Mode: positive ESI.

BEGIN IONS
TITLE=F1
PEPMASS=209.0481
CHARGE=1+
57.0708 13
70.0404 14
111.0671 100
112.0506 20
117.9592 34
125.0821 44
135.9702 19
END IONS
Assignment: Reads as siloxane background ion. This scan alone may not settle the call. Confidence 0.93. Observed at 14.1 min.

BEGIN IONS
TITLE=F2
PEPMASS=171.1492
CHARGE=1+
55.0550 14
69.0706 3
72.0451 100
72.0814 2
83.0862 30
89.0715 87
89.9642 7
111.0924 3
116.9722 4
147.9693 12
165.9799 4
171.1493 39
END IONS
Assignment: C9H19N2O+; most likely C9H18N2O as [M+H]+. No structure assigned. Confidence 0.89. Observed at 14.2 min.
Fragment ions: m/z 55.0550 C4H7+; m/z 72.0451 C3H6NO+ (C6H13N lost); m/z 83.0862 C6H11+ (C3H8N2O lost); m/z 89.0715 C3H9N2O+ (C6H10 lost); m/z 171.1493 C9H19N2O+ (precursor)
Structure candidates for C9H18N2O [M+H]+, most likely first: 0.15 3-Cyclohexyl-1,1-dimethylurea, CN(C)C(=O)NC1CCCCC1; 0.85 none of these

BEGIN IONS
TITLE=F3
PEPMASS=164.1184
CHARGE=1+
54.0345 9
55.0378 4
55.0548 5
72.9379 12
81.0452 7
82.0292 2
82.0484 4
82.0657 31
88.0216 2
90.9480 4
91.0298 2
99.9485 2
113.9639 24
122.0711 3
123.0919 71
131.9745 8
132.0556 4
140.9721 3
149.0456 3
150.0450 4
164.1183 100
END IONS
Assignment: The ion is C9H14N3+. This scan alone may not settle the call. Confidence 0.96. Observed at 14.1 min.
Fragment ions: m/z 54.0345 C3H4N+; m/z 55.0548 C4H7+; m/z 81.0452 C4H5N2+ (C5H9N lost); m/z 82.0657 C5H8N+ (C4H6N2 lost); m/z 123.0919 C7H11N2+ (C2H3N lost); m/z 164.1183 C9H14N3+ (precursor)

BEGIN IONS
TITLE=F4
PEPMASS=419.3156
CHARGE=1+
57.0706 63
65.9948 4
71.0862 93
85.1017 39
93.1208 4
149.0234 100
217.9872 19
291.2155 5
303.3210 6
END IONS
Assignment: C26H43O4+; most likely C26H42O4 as [M+H]+. No structure assigned. Confidence 0.97. Observed at 14.2 min.
Fragment ions: m/z 57.0706 C4H9+; m/z 71.0862 C5H11+; m/z 85.1017 C6H13+; m/z 149.0234 C8H5O3+
Structure candidates for C26H42O4 [M+H]+, most likely first: 0.30 Diisononyl phthalate, CC(C)CCCCCCOC(=O)c1ccccc1C(=O)OCCCCCCC(C)C; 0.05 Bis(3,5,5-trimethylhexyl) phthalate, CC(CCOC(=O)c1ccccc1C(=O)OCCC(C)CC(C)(C)C)CC(C)(C)C; 0.03 bis(2,4-dimethylheptyl) benzene-1,2-dicarboxylate, CCCC(C)CC(C)COC(=O)c1ccccc1C(=O)OCC(C)CC(C)CCC; 0.62 none of these

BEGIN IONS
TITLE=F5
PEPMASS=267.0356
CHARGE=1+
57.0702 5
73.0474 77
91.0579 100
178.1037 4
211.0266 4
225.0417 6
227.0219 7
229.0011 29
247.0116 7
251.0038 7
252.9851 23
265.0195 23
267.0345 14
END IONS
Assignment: Reads as metal adduct ion. This scan alone may not settle the call. Confidence 0.95. Observed at 14.1 min.

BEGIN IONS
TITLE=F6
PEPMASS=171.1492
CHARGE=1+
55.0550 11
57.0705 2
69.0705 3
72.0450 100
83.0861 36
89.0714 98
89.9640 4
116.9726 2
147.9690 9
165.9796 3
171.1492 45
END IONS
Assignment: C9H19N2O+; most likely C9H18N2O as [M+H]+. No structure assigned. Confidence 0.90. Observed at 14.1 min.
Fragment ions: m/z 55.0550 C4H7+; m/z 72.0450 C3H6NO+ (C6H13N lost); m/z 83.0861 C6H11+ (C3H8N2O lost); m/z 89.0714 C3H9N2O+ (C6H10 lost); m/z 171.1492 C9H19N2O+ (precursor)
Structure candidates for C9H18N2O [M+H]+, most likely first: 0.15 3-Cyclohexyl-1,1-dimethylurea, CN(C)C(=O)NC1CCCCC1; 0.85 none of these

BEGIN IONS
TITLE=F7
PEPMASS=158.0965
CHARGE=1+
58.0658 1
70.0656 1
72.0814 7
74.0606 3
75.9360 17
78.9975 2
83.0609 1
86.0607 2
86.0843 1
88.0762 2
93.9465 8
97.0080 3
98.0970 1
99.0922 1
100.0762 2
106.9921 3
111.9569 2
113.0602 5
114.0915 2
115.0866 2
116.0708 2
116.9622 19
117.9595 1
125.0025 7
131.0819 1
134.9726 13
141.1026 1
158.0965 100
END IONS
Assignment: Tentative composition C11H12N+. This scan alone may not settle the call. Observed at 14.0 min.

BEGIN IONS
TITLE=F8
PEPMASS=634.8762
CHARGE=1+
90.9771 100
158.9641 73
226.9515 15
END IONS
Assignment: Likely salt cluster ion: C9H9O18Na10+. Confidence 0.89. Observed at 13.9 min.

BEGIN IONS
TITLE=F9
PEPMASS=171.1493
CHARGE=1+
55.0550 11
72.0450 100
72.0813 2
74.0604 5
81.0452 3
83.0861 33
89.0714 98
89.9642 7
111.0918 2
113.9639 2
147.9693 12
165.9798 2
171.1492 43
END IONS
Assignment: C9H19N2O+; most likely C9H18N2O as [M+H]+. No structure assigned. Confidence 0.89. Observed at 14.0 min.
Fragment ions: m/z 55.0550 C4H7+; m/z 72.0450 C3H6NO+ (C6H13N lost); m/z 74.0604 C3H8NO+ (C6H11N lost); m/z 83.0861 C6H11+ (C3H8N2O lost); m/z 89.0714 C3H9N2O+ (C6H10 lost); m/z 171.1492 C9H19N2O+ (precursor)
Structure candidates for C9H18N2O [M+H]+, most likely first: 0.15 3-Cyclohexyl-1,1-dimethylurea, CN(C)C(=O)NC1CCCCC1; 0.85 none of these

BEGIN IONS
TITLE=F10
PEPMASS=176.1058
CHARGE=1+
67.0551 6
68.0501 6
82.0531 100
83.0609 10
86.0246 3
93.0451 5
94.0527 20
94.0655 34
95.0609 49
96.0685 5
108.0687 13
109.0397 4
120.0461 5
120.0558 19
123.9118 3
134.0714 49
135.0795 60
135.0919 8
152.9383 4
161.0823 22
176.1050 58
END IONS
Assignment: Low-mass fragments fit 161.0823 C8H9N4+, 135.0919 C8H11N2+, 134.0714 C7H8N3+, 120.0558 C6H6N3+, 94.0655 C6H8N+. Formula: undetermined. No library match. Observed at 14.1 min.

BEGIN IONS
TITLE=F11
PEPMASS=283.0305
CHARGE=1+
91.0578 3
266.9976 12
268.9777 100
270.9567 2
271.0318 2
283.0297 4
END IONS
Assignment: Reads as inorganic or metal-containing ion. Confidence 0.80. Observed at 14.1 min.

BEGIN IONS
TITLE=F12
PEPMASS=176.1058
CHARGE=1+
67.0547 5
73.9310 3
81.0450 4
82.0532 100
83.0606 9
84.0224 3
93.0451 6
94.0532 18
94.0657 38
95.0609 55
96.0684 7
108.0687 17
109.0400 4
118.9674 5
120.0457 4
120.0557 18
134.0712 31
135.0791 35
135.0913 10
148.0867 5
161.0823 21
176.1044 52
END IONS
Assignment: Low-mass fragments fit 161.0823 C8H9N4+, 134.0712 C7H8N3+, 120.0557 C6H6N3+, 94.0657 C6H8N+, 67.0547 C5H7+. Formula: undetermined. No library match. Observed at 14.2 min.

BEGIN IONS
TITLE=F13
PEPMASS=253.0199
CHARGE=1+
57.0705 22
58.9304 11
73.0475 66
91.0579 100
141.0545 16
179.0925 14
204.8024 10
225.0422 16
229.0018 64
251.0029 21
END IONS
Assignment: Likely iron adduct ion: FeC7H17O4S+. Confidence 0.92. Observed at 14.2 min.

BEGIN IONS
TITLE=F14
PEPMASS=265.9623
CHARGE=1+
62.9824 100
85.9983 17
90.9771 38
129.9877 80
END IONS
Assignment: Reads as inorganic or metal-containing ion. Confidence 0.80. Observed at 13.9 min.

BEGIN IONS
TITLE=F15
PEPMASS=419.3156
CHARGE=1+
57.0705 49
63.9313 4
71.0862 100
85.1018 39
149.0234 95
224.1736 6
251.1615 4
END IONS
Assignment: C26H43O4+; most likely C26H42O4 as [M+H]+. No structure assigned. Likely class: Benzene and substituted derivatives. Confidence 0.98. Observed at 14.1 min.
Fragment ions: m/z 57.0705 C4H9+; m/z 71.0862 C5H11+; m/z 85.1018 C6H13+; m/z 149.0234 C8H5O3+
Structure candidates for C26H42O4 [M+H]+, most likely first: 0.30 Diisononyl phthalate, CC(C)CCCCCCOC(=O)c1ccccc1C(=O)OCCCCCCC(C)C; 0.05 Bis(3,5,5-trimethylhexyl) phthalate, CC(CCOC(=O)c1ccccc1C(=O)OCCC(C)CC(C)(C)C)CC(C)(C)C; 0.03 bis(2,4-dimethylheptyl) benzene-1,2-dicarboxylate, CCCC(C)CC(C)COC(=O)c1ccccc1C(=O)OCC(C)CC(C)CCC; 0.62 none of these

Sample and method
Acquired on: Q Exactive HF
Preparation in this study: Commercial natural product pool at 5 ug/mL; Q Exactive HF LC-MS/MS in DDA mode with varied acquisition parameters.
Dose: 5 ug/mL
Material: commercial natural products pool
Method: DDA, NCE 40
Dataset: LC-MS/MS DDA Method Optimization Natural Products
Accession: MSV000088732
